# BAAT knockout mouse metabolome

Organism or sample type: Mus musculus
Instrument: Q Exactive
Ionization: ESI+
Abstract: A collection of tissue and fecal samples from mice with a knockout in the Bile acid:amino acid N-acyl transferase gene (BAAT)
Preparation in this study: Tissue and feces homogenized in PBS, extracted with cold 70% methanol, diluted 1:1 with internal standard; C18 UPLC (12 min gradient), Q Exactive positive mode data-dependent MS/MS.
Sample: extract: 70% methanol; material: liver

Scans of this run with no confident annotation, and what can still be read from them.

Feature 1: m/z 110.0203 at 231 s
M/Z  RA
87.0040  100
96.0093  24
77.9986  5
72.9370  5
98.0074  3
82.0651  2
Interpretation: Probably not a sample metabolite as such: magnesium adduct ion, MgC2H4N3O+.

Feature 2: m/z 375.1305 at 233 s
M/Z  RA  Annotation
375.1294  100  precursor
243.0875  69  C12H11N4O2+
357.1198  33  C17H17N4O5+
172.0867  23  C10H10N3+
97.0284  17  C5H5O2+
73.0282  14  C3H5O2+
216.0770  11  C11H10N3O2+
85.0283  10  C4H5O2+
285.0992  10
57.0337  8  C3H5O+
69.0335  8  C4H5O+
214.0978  5  C12H12N3O+
61.0285  4  C2H5O2+
198.0659  4  C11H8N3O+
339.1071  4
260.1021  4  C13H14N3O3+
184.0862  3  C11H10N3+
115.0389  3  C5H7O3+
67.0177  3
55.0180  2
213.7960  2
74.0228  2
Interpretation: Ion C17H19N4O6+, likely [M+H]+ of C17H18N4O6; structure open. Likely class: Pteridines and derivatives.
Chance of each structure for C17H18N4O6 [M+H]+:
  Vitamin B2 aldehyde, Cc1cc2nc3c(=O)[nH]c(=O)nc-3n(CC(O)C(O)C(O)C=O)c2cc1C (30%)
  Cc1cc2nc3c(=O)[nH]c(=O)nc-3n(CC3OC(O)C(O)C3O)c2cc1C (8%)
  something else (62%)

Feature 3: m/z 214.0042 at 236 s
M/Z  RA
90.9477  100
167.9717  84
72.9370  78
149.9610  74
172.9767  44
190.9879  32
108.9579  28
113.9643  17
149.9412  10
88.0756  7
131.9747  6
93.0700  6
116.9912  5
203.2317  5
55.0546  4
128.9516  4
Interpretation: Likely inorganic or metal-containing ion.

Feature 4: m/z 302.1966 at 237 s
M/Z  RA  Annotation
302.1953  100  precursor
81.0698  91  C6H9+
99.0804  76  C6H11O+
85.0285  18  C4H5O2+
60.0809  16  C3H10N+
243.1238  7
79.0544  6  C6H7+
269.2149  5
66.0963  5
Interpretation: Ion C15H28NO5+, likely [M+H]+ of C15H27NO5; structure open.

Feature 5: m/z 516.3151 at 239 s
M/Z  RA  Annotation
86.0964  100  C5H12N+
516.3140  64  precursor
70.0651  29  C4H8N+
417.2439  17  C17H33N6O6+
175.1193  8  C6H15N4O2+
115.0867  8  C5H11N2O+
60.0445  7  C2H6NO+
112.0869  6  C5H10N3+
69.0699  6  C5H9+
158.0925  4  C6H12N3O2+
257.1609  4
173.1288  4
399.2365  4
102.0546  3
197.1283  3
225.1232  3
72.0806  3
116.0705  2
60.0557  2
156.1140  2
271.1776  2
Interpretation: Ion C22H42N7O7+, likely [M+H]+ of C22H41N7O7; structure open.

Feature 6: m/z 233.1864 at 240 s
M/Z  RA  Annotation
170.1177  100  C9H16NO2+
188.1282  15  C9H18NO3+
83.0854  13  C6H11+
120.0812  12
101.0597  10  C5H9O2+
125.0954  9  C8H13O+
107.0855  9  C8H11+
55.0544  7  C4H7+
86.0604  7  C4H8NO+
111.0446  6  C6H7O2+
121.1366  6
134.0594  6
Interpretation: Ion formula probably C11H25N2O3+.
Chance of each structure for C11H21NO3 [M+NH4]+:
  ethyl 9-amino-9-oxononanoate, CCOC(=O)CCCCCCCC(N)=O (9%)
  CN(C)C(=O)CCCCCCCC(=O)O (in silico) (3%)
  something else (88%)

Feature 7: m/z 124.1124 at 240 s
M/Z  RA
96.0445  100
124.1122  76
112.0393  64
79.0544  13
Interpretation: Ion formula probably C8H14N+. Possibly formed in the source.

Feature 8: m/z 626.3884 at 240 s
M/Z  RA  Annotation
129.1022  100
70.0652  85  C4H8N+
84.0807  59  C5H10N+
186.1233  45  C8H16N3O2+
626.3895  41  precursor
169.1340  26  C9H17N2O+
72.0809  14  C4H10N+
328.2228  12  C16H30N3O4+
281.1617  10  C13H21N4O3+
197.1287  10  C10H17N2O2+
361.9966  8
466.7145  7
495.2972  7
370.2082  7  C16H28N5O5+
200.1165  6
261.7721  6
86.0965  5  C5H12N+
73.9182  5
Interpretation: Ion C29H52N7O8+, likely [M+H]+ of C29H51N7O8; structure open.
